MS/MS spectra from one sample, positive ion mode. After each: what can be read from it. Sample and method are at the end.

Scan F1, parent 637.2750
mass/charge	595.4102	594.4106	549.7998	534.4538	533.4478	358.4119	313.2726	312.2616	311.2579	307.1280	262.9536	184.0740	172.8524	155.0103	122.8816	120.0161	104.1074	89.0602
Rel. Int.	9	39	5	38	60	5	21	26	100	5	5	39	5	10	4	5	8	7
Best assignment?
Fragments with one fitting formula: 104.1074 C5H14NO+, 89.0602 C4H9O2+. tR 791 s.

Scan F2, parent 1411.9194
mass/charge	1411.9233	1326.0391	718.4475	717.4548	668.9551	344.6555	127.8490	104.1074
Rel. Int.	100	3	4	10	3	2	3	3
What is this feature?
Tentative composition C78H132NaO20+. A better scan would help confirm this. tR 792 s.

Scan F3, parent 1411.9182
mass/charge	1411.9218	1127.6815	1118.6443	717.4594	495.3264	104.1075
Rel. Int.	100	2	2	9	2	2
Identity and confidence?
Tentative composition C78H132NaO20+. tR 796 s.

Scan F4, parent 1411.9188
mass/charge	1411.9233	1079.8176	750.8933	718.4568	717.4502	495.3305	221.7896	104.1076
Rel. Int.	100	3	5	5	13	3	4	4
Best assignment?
Tentative composition C78H132NaO20+. A better scan would help confirm this. tR 797 s.

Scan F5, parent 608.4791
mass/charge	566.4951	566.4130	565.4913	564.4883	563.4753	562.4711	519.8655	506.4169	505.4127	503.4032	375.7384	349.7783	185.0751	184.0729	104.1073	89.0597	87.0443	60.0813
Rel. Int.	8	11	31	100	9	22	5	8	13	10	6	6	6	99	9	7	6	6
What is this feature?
Fragments with one fitting formula: 104.1073 C5H14NO+, 89.0597 C4H9O2+, 87.0443 C4H7O2+, 60.0813 C3H10N+. tR 802 s.

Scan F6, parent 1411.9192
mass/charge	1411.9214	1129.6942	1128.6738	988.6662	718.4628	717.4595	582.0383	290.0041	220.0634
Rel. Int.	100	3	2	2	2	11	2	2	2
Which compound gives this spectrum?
Tentative composition C78H132NaO20+. A better scan would help confirm this. tR 805 s.

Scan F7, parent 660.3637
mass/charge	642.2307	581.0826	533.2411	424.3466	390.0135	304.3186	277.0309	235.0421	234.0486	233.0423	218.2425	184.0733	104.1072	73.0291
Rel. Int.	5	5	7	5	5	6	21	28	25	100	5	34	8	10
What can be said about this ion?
Fragments with one fitting formula: 104.1072 C5H14NO+, 73.0291 C3H5O2+. tR 806 s.

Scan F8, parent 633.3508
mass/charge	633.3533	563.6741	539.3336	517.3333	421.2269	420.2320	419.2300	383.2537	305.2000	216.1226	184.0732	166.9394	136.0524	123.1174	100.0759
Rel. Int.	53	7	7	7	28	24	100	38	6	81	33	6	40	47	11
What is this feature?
Fragments with one fitting formula: 123.1174 C9H15+, 100.0759 C5H10NO+. tR 809 s.

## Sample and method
Source: Theonella swinhoei
Mass spectrometer: Q Exactive
Study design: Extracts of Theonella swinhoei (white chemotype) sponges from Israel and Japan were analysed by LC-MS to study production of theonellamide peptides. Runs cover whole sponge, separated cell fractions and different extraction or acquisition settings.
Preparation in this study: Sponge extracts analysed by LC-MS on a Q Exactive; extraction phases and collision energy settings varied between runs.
Material: sponge tissue
Data set: Theonella swinhoei (white chemotype)
